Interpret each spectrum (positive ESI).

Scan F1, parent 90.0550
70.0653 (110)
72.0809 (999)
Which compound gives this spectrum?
Composition C3H8NO2+; not identified further. Some main peaks are unassigned, so the spectrum may be mixed. The spectrum may be mixed. Observed at 3.8 min. Collision energy 53.

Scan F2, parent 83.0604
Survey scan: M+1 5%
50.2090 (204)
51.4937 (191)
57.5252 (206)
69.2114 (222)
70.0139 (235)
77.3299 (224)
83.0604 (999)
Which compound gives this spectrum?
Composition C4H7N2+; not identified further. This scan alone may not settle the call. Some main peaks are unassigned, so the spectrum may be mixed. Observed at 3.8 min. Collision energy 53.

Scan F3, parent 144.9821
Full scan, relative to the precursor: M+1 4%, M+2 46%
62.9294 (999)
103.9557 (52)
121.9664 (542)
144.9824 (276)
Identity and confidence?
Likely inorganic or metal-containing ion. Observed at 3.9 min. Collision energy 53.

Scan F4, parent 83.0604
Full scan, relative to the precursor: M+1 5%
53.5572 (270)
55.8382 (256)
56.0498 (999) C3H6N+
Annotation?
[M+H]+ of C4H6N2; best candidate, uncertain: Fomepizole, Cc1cn[nH]c1. This scan alone may not settle the call. Observed at 3.9 min. Collision energy 53.
Ranked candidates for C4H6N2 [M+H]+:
  0.60 Fomepizole, Cc1cn[nH]c1
  0.08 4-methylimidazole, Cc1cnc[nH]1
  0.32 none of these

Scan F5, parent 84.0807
50.0780 (104)
56.0498 (428) C3H6N+
60.9256 (140)
63.0773 (113)
84.0809 (999) C5H10N+ (precursor)
What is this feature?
Likely formula C5H9N ([M+H]+, ion C5H10N+). The spectrum may be mixed. Observed at 3.9 min. Collision energy 53.
Ranked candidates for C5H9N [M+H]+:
  0.35 Pentanenitrile, CCCCC#N
  0.65 none of these

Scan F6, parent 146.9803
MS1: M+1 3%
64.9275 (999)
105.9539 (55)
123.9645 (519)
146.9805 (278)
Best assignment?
Likely inorganic or metal-containing ion. Observed at 3.9 min. Collision energy 53.

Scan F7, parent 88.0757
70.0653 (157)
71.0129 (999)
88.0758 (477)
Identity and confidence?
Likely formula C4H9NO ([M+H]+, ion C4H10NO+). Some main peaks are unassigned, so the spectrum may be mixed. The spectrum may be mixed. Observed at 3.9 min. Collision energy 53.

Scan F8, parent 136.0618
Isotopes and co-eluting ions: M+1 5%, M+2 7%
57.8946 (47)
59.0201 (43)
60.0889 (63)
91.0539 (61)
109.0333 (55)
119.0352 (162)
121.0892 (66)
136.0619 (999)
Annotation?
Tentative composition C5H6N5+. Observed at 3.9 min. Collision energy 53.

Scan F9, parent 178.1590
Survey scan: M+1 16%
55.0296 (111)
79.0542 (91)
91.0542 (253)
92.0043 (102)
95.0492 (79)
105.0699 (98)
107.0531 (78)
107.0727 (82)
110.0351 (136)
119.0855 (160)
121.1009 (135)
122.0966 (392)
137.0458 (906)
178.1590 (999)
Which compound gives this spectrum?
Tentative composition C12H20N+. Observed at 3.9 min. Collision energy 53.

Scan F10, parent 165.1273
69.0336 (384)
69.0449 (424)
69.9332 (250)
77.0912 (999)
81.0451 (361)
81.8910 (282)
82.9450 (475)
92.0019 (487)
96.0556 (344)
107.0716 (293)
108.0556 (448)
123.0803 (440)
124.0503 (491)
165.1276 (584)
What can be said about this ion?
Tentative composition C11H17O+. This scan alone may not settle the call. The spectrum may be mixed. Observed at 3.9 min. Collision energy 53.

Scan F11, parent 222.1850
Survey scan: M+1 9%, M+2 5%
50.0266 (53)
58.0655 (999) C3H8N+
70.0651 (62) C4H8N+
76.0978 (71)
92.0023 (156)
93.0571 (112) C6H7N+•
95.0493 (78) C6H7O+
108.8436 (81)
110.0210 (65)
117.9090 (69)
185.1041 (89)
Best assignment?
Tentative composition C14H24NO+. Observed at 3.9 min. Collision energy 53.

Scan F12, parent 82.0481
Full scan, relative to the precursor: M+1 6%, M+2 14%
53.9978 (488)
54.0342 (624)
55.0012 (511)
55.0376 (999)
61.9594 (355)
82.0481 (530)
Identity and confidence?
Composition C4H5N2+; not identified further. The selected precursor is its M+1 isotope peak. Observed at 4.0 min. Collision energy 53.

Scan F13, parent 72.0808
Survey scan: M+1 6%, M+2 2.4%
55.0546 (42) C4H7+
56.0498 (124) C3H6N+
57.0577 (337)
60.8184 (19)
70.0653 (81)
72.0809 (999) C4H10N+ (precursor)
Which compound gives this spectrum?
Composition C4H10N+; not identified further. Observed at 4.0 min. Collision energy 53.

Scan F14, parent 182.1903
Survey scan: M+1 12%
55.0546 (454) C4H7+
58.0654 (45) C3H8N+
83.0492 (416)
83.0855 (213) C6H11+
84.0809 (110) C5H10N+
92.0022 (30)
100.1122 (205) C6H14N+
100.1185 (28)
141.1138 (42)
166.9853 (27)
182.1905 (999) C12H24N+ (precursor)
What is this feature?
Likely formula C12H23N ([M+H]+, ion C12H24N+). Observed at 4.0 min. Collision energy 53.
Ranked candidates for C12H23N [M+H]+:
  0.14 Dicyclohexylamine, C1CCC(NC2CCCCC2)CC1
  0.86 none of these

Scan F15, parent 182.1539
55.0546 (999) C4H7+
58.0653 (79) C3H8N+
83.0492 (908) C5H7O+
83.0856 (580) C6H11+
84.0809 (265) C5H10N+
100.1121 (349) C6H14N+
141.1129 (48)
182.1551 (277) C11H20NO+ (precursor)
What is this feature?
Likely formula C11H19NO ([M+H]+, ion C11H20NO+). The spectrum may be mixed. Observed at 4.0 min. Collision energy 53.

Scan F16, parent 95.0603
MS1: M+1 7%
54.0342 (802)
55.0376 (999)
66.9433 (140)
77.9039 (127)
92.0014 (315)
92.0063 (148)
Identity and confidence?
Composition C5H7N2+; not identified further. Some main peaks are unassigned, so the spectrum may be mixed. Observed at 4.0 min. Collision energy 53.

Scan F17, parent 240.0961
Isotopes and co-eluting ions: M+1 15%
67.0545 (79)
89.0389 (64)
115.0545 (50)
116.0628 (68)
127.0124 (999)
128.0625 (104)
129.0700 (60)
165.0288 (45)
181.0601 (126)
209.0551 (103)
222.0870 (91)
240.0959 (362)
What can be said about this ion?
Composition C13H17ClNO+; not identified further. The selected precursor is its M+2 isotope peak. Observed at 4.0 min. Collision energy 53.

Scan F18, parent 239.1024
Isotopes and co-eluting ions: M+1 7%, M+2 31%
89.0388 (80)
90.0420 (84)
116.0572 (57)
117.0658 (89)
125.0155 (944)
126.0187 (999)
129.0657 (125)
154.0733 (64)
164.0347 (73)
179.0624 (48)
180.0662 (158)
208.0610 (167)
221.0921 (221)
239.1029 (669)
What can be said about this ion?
Composition C13H17ClNO+; not identified further. The selected precursor is its M+1 isotope peak. Observed at 4.0 min. Collision energy 53.

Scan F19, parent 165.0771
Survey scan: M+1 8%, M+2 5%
55.0295 (36) C2H3N2+
59.0678 (33)
61.0200 (26)
69.0448 (85) C3H5N2+
77.0911 (113)
79.0292 (27) C4H3N2+
81.0449 (31) C4H5N2+
82.9451 (31)
108.0557 (91) C5H6N3+
124.0507 (93) C5H6N3O+
165.0773 (999) C7H9N4O+ (precursor)
What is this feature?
Composition C7H9N4O+; not identified further. Observed at 4.0 min. Collision energy 53.

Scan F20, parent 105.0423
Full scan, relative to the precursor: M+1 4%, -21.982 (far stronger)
59.0688 (524)
64.0160 (999) C2H3NNa+
88.7119 (329)
Annotation?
Tentative composition C4H6N2Na+. Observed at 4.1 min. Collision energy 53.

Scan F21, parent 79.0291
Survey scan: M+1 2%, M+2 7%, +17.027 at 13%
50.0303 (72)
51.2673 (101)
52.0187 (999) C3H2N+
60.3808 (91)
79.0291 (193) C4H3N2+ (precursor)
What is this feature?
Likely formula C4H2N2 ([M+H]+, ion C4H3N2+). This scan alone may not settle the call. Observed at 4.1 min. Collision energy 53.
Ranked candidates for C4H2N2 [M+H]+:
  0.30 fumaronitrile, N#CC=CC#N
  0.70 none of these

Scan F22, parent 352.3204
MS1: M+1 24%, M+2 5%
55.0547 (73) C4H7+
67.0544 (248) C5H7+
69.0699 (61) C5H9+
70.0652 (118) C4H8N+
72.0809 (764) C4H10N+
81.0698 (161) C6H9+
90.0914 (166) C4H12NO+
92.0018 (93)
95.0857 (116) C7H11+
123.0243 (55)
162.1699 (65)
202.0870 (59)
307.2623 (72)
352.3209 (999) C22H42NO2+ (precursor)
Identity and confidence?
Tentatively 2-(dimethylamino)ethyl (9Z,12Z)-octadeca-9,12-dienoate, CCCCCC=CCC=CCCCCCCCC(=O)OCCN(C)C or a related isomer (C22H41NO2, [M+H]+). Class: Fatty Acyls. Observed at 4.1 min. Collision energy 53.
Ranked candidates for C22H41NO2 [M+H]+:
  0.54 2-(dimethylamino)ethyl (9Z,12Z)-octadeca-9,12-dienoate, CCCCCC=CCC=CCCCCCCCC(=O)OCCN(C)C
  0.05 N-(1-hydroxybutan-2-yl)octadeca-9,12-dienamide, CCCCCC=CCC=CCCCCCCCC(=O)NC(CC)CO
  0.41 none of these

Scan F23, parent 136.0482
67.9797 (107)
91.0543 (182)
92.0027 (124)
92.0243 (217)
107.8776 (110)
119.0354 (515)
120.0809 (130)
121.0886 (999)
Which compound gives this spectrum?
Tentative composition C4H7N3NaO+. Another ion of the same compound would help confirm this. The spectrum may be mixed. Observed at 4.1 min. Collision energy 53.

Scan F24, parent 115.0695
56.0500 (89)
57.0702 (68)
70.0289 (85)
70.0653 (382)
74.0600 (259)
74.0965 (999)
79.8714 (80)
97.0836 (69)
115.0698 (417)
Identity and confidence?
Composition C4H8N3O+; not identified further. The selected precursor is its M+1 isotope peak. Observed at 4.1 min. Collision energy 53.

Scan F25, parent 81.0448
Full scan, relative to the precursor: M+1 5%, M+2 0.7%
53.9979 (495)
54.0343 (999) C3H4N+
81.0448 (578) C4H5N2+ (precursor)
Annotation?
Likely formula C4H4N2 ([M+H]+, ion C4H5N2+). Observed at 4.2 min. Collision energy 53.
Ranked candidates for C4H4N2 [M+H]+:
  0.35 Pyrimidine, c1cncnc1
  0.10 Pyrazine, c1cnccn1
  0.05 Pyridazine, c1ccnnc1
  0.50 none of these

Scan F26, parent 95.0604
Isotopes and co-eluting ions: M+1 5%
54.0343 (999) C3H4N+
Identity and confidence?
Composition C5H7N2+; not identified further. Observed at 4.2 min. Collision energy 53.

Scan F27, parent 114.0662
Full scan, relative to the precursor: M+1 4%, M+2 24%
51.0511 (9)
54.9974 (8)
72.0445 (14) C3H6NO+
86.0714 (66) C3H8N3+
104.0822 (27)
114.0664 (999) C4H8N3O+ (precursor)
What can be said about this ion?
Likely formula C4H7N3O ([M+H]+, ion C4H8N3O+). Observed at 4.2 min. Collision energy 53.
Ranked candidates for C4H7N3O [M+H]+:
  0.20 Creatinine, Cn1cc(O)nc1N
  0.80 none of these

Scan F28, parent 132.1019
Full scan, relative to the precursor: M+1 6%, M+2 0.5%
69.0700 (95) C5H9+
72.0808 (80) C4H10N+
86.0965 (999) C5H12N+
90.0548 (69) C3H8NO2+
115.0754 (63) C6H11O2+
132.1019 (67) C6H14NO2+ (precursor)
Best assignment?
Tentatively Leucine, CC(C)CC(N)C(=O)O or a related isomer (C6H13NO2, [M+H]+). Class: Carboxylic acids and derivatives. Observed at 4.2 min. Collision energy 53.
Ranked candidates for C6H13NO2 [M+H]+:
  0.28 Leucine, CC(C)CC(N)C(=O)O
  0.09 Isoleucine, CCC(C)C(N)C(=O)O
  0.63 none of these

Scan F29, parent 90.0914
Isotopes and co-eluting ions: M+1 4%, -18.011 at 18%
70.0653 (101)
72.0809 (999) C4H10N+
90.0914 (570) C4H12NO+ (precursor)
Identity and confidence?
Likely Dimethylethanolamine, CN(C)CCO (C4H11NO, [M+H]+). Class: Organonitrogen compounds. Observed at 4.2 min. Collision energy 53.
Ranked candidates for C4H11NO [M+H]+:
  0.77 Dimethylethanolamine, CN(C)CCO
  0.23 none of these

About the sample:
Mass spectrometer: Thermo Q Exactive Orbitrap
Study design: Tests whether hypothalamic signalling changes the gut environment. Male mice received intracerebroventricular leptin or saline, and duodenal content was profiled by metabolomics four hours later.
Run type: blank
Title: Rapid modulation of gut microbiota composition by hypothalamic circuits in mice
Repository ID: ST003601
